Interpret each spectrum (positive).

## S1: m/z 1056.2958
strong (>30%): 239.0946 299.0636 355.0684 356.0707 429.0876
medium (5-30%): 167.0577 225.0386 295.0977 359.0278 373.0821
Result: Likely siloxane background ion. tR 10.0 min.

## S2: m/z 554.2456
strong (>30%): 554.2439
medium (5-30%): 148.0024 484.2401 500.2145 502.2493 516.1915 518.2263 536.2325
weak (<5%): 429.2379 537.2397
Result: Losses from the precursor: 2 H2O to 518.2263, 3 H2O to 500.2145. tR 4.2 min.

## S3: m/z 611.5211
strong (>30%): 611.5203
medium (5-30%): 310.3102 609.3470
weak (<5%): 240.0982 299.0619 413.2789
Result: Likely siloxane background ion. A better scan would help confirm this. tR 9.6 min.

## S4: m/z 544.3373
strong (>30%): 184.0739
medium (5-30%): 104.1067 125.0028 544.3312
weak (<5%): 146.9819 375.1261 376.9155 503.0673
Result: Assigned ions: 184.0739 C5H15NO4P+, 104.1067 C5H14NO+. Likely the lipid LPC 20:4 (C28H50NO7P, [M+H]+). tR 5.7 min.

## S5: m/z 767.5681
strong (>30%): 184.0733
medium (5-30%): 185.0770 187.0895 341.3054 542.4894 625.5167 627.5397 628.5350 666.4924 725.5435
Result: Assigned ions: 341.3054 C21H41O3+, 184.0733 C5H15NO4P+. A weak lead: SM 38:5;O3, C43H79N2O7P, [M+H]+. tR 7.6 min.

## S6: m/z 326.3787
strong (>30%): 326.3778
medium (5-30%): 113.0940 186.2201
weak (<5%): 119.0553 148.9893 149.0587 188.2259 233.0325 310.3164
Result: Tentative composition C22H48N+. tR 6.6 min.

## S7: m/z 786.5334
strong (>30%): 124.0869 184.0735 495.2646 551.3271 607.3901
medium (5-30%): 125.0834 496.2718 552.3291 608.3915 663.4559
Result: Fragments with one fitting formula: 124.0869 C6H10N3+. tR 9.8 min.

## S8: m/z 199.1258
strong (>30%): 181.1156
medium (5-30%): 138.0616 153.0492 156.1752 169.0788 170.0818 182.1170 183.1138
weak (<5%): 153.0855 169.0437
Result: Losses from the precursor: H2O to 181.1156. tR 12.2 min.

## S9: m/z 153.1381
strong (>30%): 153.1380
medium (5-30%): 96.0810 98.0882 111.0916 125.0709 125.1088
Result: Ion formula C9H17N2+; adduct and structure open. A better scan would help confirm this. tR 11.2 min.

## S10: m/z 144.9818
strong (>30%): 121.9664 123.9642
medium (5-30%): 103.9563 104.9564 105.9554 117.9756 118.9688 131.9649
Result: Likely inorganic or metal-containing ion. tR 11.6 min.

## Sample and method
MS platform: maXis
Method: positive ESI, C18, maXis qTOF
Run type: blank
Dataset: BileAcid - AnimalExtracts 88 positive
